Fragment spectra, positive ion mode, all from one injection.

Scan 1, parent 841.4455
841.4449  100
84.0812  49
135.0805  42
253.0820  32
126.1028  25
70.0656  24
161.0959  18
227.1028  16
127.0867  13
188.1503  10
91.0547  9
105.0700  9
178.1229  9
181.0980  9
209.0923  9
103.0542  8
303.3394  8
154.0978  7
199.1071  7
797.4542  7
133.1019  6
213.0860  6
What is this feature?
Low-mass fragments fit 154.0978 C7H12N3O+, 135.0805 C9H11O+, 133.1019 C10H13+, 127.0867 C6H11N2O+, 126.1028 C6H12N3+, 105.0700 C8H9+, 103.0542 C8H7+, 91.0547 C7H7+, 84.0812 C5H10N+, 70.0656 C4H8N+. Possible markers: 91.0547 (benzyl or tropylium), 84.0812 (lysine or pipecolate immonium), 70.0656 (proline immonium). RT 6.3 min.

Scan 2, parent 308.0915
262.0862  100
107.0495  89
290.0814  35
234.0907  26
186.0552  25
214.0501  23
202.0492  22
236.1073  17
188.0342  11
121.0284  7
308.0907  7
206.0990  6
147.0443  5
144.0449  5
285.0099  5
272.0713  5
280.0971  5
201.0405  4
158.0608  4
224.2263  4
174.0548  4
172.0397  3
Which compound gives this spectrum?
C18H14NO4+; most likely C18H13NO4 as [M+H]+. No structure assigned. RT 6.3 min.
Peak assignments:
m/z 107.0495 C7H7O+
m/z 121.0284 C7H5O2+
m/z 144.0449 C9H6NO+
m/z 147.0443 C9H7O2+
m/z 186.0552 C11H8NO2+
m/z 188.0342 C10H6NO3+
m/z 214.0501 C12H8NO3+ (loss of C6H6O)
m/z 236.1073 C16H14NO+ (loss of C2O3)
m/z 262.0862 C17H12NO2+ (loss of CH2O2)
m/z 272.0713 C18H10NO2+ (loss of 2 H2O)
m/z 280.0971 C17H14NO3+ (loss of CO)
m/z 290.0814 C18H12NO3+ (loss of H2O)
m/z 308.0907 C18H14NO4+ precursor

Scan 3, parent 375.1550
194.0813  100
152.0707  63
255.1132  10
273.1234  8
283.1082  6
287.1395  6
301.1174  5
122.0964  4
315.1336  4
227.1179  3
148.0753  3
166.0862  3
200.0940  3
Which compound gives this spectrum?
C19H23N2O6+; most likely C19H22N2O6 as [M+H]+. No structure assigned. RT 6.4 min.
Peak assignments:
m/z 122.0964 C8H12N+
m/z 152.0707 C8H10NO2+
m/z 194.0813 C10H12NO3+
m/z 255.1132 C15H15N2O2+
m/z 273.1234 C15H17N2O3+
m/z 283.1082 C16H15N2O3+ (loss of C3H8O3)
m/z 287.1395 C16H19N2O3+ (loss of C3H4O3)
Ranked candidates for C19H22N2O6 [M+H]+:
Cc1c(C=O)[nH]c(Cc2[nH]c(C=O)c(C)c2CCC(=O)O)c1CCC(=O)O (46%)
Cc1c(Cc2[nH]c(C=O)c(CCC(=O)O)c2C)[nH]c(C=O)c1CCC(=O)O (in silico) (3%)
other (51%)

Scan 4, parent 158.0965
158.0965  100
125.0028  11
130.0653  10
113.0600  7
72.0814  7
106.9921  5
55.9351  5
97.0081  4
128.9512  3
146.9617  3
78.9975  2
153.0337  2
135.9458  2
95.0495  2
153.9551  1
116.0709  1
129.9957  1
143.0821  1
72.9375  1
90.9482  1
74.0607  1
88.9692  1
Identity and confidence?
Losses from the precursor: C2H4 to 130.0653. Low-mass fragments fit 130.0653 C9H8N+. Possible markers: 130.0653 (indole methylene). RT 6.4 min.

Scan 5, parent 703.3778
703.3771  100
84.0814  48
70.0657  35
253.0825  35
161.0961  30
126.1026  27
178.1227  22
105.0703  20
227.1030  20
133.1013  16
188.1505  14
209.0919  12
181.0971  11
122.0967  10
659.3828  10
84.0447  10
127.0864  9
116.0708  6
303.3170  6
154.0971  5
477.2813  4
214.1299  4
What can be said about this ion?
Low-mass fragments fit 161.0961 C11H13O+, 133.1013 C10H13+, 127.0864 C6H11N2O+, 126.1026 C6H12N3+, 122.0967 C8H12N+, 116.0708 C5H10NO2+, 105.0703 C8H9+, 84.0814 C5H10N+, 84.0447 C4H6NO+, 70.0657 C4H8N+. Possible markers: 84.0814 (lysine or pipecolate immonium), 84.0447 (glutamate or glutamine fragment), 70.0657 (proline immonium). RT 6.5 min.

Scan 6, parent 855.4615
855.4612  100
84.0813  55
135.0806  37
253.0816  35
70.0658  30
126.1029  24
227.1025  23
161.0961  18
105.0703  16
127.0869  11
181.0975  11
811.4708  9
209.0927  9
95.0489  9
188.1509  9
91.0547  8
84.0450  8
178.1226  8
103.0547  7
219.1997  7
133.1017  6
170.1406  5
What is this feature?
Low-mass fragments fit 170.1406 C7H16N5+, 161.0961 C11H13O+, 135.0806 C9H11O+, 133.1017 C10H13+, 127.0869 C6H11N2O+, 126.1029 C6H12N3+, 105.0703 C8H9+, 103.0547 C8H7+, 95.0489 C6H7O+, 91.0547 C7H7+, 84.0813 C5H10N+, 84.0450 C4H6NO+, 70.0658 C4H8N+. Possible markers: 91.0547 (benzyl or tropylium), 84.0813 (lysine or pipecolate immonium), 84.0450 (glutamate or glutamine fragment). RT 6.6 min.

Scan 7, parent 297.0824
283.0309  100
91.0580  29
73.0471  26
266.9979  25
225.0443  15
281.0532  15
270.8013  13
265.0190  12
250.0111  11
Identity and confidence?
Likely iron adduct ion: FeC10H25O4S+. RT 6.7 min.

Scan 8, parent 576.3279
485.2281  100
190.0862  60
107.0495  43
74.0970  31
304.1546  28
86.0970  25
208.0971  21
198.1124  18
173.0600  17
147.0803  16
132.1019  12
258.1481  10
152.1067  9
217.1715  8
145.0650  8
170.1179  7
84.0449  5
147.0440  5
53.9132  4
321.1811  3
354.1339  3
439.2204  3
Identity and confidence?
Low-mass fragments fit 170.1179 C9H16NO2+, 147.0803 C10H11O+, 132.1019 C6H14NO2+, 107.0495 C7H7O+, 86.0970 C5H12N+, 74.0970 C4H12N+. Possible markers: 86.0970 (leucine or isoleucine immonium). RT 6.7 min.

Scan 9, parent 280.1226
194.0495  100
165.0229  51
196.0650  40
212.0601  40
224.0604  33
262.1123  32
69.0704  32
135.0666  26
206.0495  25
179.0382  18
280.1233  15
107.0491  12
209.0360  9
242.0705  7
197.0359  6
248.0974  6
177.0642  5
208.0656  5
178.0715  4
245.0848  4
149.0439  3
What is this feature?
Best ion formula, uncertain: C12H18N5OS+. RT 6.8 min.
Peak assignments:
m/z 69.0704 C5H9+
m/z 107.0491 C7H7O+
m/z 135.0666 C6H7N4+
m/z 165.0229 C6H5N4S+
m/z 179.0382 C7H7N4S+
m/z 194.0495 C7H8N5S+ (loss of C5H10O)
m/z 196.0650 C7H10N5S+ (loss of C5H8O)
m/z 206.0495 C8H8N5S+ (loss of C4H10O)
m/z 208.0656 C8H10N5S+ (loss of C4H8O)
m/z 212.0601 C7H10N5OS+ (loss of C5H8)
m/z 224.0604 C8H10N5OS+ (loss of C4H8)
m/z 248.0974 C11H14N5S+ (loss of CH4O)
m/z 262.1123 C12H16N5S+ (loss of H2O)
m/z 280.1233 C12H18N5OS+ precursor
Ranked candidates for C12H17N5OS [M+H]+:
CSc1nc(N(C)CC=C(C)CO)c2[nH]cnc2n1 (in silico) (17%)
other (83%)

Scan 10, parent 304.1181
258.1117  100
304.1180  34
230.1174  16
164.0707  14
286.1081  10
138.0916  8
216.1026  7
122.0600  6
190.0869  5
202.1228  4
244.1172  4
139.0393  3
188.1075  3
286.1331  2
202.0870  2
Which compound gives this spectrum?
C16H18NO5+; most likely C16H17NO5 as [M+H]+. No structure assigned. RT 6.9 min.

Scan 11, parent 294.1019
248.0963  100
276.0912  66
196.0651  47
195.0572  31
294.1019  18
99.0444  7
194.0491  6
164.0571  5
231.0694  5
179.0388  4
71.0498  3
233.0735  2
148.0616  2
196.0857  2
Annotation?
C12H16N5O2S+; most likely C12H15N5O2S as [M+H]+. No structure assigned. RT 7.1 min.
Peak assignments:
m/z 99.0444 C5H7O2+
m/z 164.0571 C6H6N5O+
m/z 194.0491 C7H8N5S+
m/z 195.0572 C7H9N5S+•
m/z 196.0651 C7H10N5S+ (loss of C5H6O2)
m/z 248.0963 C11H14N5S+ (loss of CH2O2)
m/z 276.0912 C12H14N5OS+ (loss of H2O)
m/z 294.1019 C12H16N5O2S+ precursor
Ranked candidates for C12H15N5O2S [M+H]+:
CSc1nc(NCC=C(C)C(=O)O)c2ncn(C)c2n1 (in silico) (15%)
other (85%)

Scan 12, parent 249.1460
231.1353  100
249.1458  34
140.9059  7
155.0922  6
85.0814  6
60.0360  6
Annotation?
Best ion formula, uncertain: C13H22NaO3+. RT 7.1 min.
Peak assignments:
m/z 231.1353 C13H20NaO2+ (loss of H2O)
m/z 249.1458 C13H22NaO3+ precursor

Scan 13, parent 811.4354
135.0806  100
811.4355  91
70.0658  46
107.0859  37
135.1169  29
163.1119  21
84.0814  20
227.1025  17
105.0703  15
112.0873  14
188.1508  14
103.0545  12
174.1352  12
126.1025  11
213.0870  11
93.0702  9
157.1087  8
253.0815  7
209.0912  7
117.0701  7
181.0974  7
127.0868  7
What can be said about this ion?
Low-mass fragments fit 174.1352 C6H16N5O+, 163.1119 C11H15O+, 157.1087 C6H13N4O+, 135.1169 C10H15+, 135.0806 C9H11O+, 127.0868 C6H11N2O+, 126.1025 C6H12N3+, 117.0701 C9H9+, 112.0873 C5H10N3+, 107.0859 C8H11+, 105.0703 C8H9+, 103.0545 C8H7+, 93.0702 C7H9+, 84.0814 C5H10N+, 70.0658 C4H8N+. Possible markers: 84.0814 (lysine or pipecolate immonium), 70.0658 (proline immonium). RT 7.2 min.

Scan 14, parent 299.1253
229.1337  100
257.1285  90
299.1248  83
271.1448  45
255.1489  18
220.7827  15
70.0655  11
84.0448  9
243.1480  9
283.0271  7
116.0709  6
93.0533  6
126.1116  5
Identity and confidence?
Low-mass fragments fit 116.0709 C5H10NO2+, 84.0448 C4H6NO+, 70.0655 C4H8N+. RT 7.2 min.

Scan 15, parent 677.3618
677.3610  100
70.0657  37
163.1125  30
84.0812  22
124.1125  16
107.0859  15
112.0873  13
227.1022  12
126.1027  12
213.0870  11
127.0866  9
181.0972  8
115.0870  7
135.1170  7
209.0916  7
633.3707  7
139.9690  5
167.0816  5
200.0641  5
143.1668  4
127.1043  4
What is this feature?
Low-mass fragments fit 167.0816 C8H11N2O2+, 163.1125 C11H15O+, 135.1170 C10H15+, 127.0866 C6H11N2O+, 126.1027 C6H12N3+, 124.1125 C8H14N+, 115.0870 C5H11N2O+, 112.0873 C5H10N3+, 107.0859 C8H11+, 84.0812 C5H10N+, 70.0657 C4H8N+. Possible markers: 84.0812 (lysine or pipecolate immonium), 70.0657 (proline immonium). RT 7.2 min.

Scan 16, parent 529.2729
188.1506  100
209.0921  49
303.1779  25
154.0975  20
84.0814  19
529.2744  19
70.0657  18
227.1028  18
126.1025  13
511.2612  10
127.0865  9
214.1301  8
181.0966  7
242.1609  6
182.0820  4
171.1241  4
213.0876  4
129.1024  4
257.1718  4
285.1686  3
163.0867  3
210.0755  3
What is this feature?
Low-mass fragments fit 154.0975 C7H12N3O+, 127.0865 C6H11N2O+, 126.1025 C6H12N3+, 84.0814 C5H10N+, 70.0657 C4H8N+. Possible markers: 84.0814 (lysine or pipecolate immonium), 70.0657 (proline immonium). RT 7.3 min.

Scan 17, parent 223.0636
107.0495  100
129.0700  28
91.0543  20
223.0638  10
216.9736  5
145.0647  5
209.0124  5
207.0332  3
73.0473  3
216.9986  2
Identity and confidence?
Low-mass fragments fit 129.0700 C10H9+, 107.0495 C7H7O+, 91.0543 C7H7+. Possible markers: 91.0543 (benzyl or tropylium). RT 7.4 min.

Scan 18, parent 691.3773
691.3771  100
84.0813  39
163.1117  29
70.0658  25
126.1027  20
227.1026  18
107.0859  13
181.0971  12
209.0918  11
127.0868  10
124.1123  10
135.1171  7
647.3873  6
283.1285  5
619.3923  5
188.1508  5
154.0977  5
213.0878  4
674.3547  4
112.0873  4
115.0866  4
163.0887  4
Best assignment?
Losses from the precursor: CO2 to 647.3873. Low-mass fragments fit 163.1117 C11H15O+, 154.0977 C7H12N3O+, 135.1171 C10H15+, 127.0868 C6H11N2O+, 126.1027 C6H12N3+, 124.1123 C8H14N+, 115.0866 C5H11N2O+, 112.0873 C5H10N3+, 107.0859 C8H11+, 84.0813 C5H10N+, 70.0658 C4H8N+. Possible markers: 84.0813 (lysine or pipecolate immonium), 70.0658 (proline immonium). RT 7.4 min.

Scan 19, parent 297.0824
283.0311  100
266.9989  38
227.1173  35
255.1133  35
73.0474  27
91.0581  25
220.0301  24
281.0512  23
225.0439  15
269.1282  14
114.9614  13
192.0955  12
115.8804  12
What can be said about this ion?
Likely iron adduct ion: FeC10H25O4S+. RT 7.4 min.

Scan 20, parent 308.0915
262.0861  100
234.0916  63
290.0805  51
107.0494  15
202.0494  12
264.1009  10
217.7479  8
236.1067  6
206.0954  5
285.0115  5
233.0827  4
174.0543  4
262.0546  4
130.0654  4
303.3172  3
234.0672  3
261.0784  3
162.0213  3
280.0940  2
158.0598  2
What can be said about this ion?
C18H14NO4+; most likely C18H13NO4 as [M+H]+. No structure assigned. RT 7.4 min.
Peak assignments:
m/z 107.0494 C7H7O+
m/z 202.0494 C11H8NO3+
m/z 234.0916 C16H12NO+ (loss of C2H2O3)
m/z 236.1067 C16H14NO+ (loss of C2O3)
m/z 262.0861 C17H12NO2+ (loss of CH2O2)

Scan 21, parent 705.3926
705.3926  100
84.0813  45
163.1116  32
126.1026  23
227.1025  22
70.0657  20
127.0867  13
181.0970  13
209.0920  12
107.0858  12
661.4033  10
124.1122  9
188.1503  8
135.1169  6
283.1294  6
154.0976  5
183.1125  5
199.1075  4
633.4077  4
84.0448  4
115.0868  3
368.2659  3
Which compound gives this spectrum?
Losses from the precursor: CO2 to 661.4033. Low-mass fragments fit 163.1116 C11H15O+, 154.0976 C7H12N3O+, 135.1169 C10H15+, 127.0867 C6H11N2O+, 126.1026 C6H12N3+, 124.1122 C8H14N+, 115.0868 C5H11N2O+, 107.0858 C8H11+, 84.0813 C5H10N+, 84.0448 C4H6NO+, 70.0657 C4H8N+. Possible markers: 84.0813 (lysine or pipecolate immonium), 70.0657 (proline immonium). Ranked ion formulas (unconfirmed): C32H57N4O13+ 0.31. RT 7.5 min.

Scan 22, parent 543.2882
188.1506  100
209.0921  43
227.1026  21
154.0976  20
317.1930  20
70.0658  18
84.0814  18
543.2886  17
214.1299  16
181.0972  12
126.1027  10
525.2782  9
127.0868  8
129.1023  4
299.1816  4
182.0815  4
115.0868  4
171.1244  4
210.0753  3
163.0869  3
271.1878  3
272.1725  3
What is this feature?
Low-mass fragments fit 154.0976 C7H12N3O+, 127.0868 C6H11N2O+, 126.1027 C6H12N3+, 84.0814 C5H10N+, 70.0658 C4H8N+. Possible markers: 84.0814 (lysine or pipecolate immonium), 70.0658 (proline immonium). Ranked ion formulas (unconfirmed): C22H39N8O8+ 0.31. RT 7.5 min.

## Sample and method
Sample origin: Nodularia sphaerocarpa PCC 7804
Instrument: Q Exactive HF
Extract: solid phase extraction
Material: culture supernatant
Setting: shaking flask culture
Dataset: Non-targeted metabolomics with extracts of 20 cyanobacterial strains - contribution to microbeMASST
Tags: Cyanobacteria, Non-targeted metabolomics
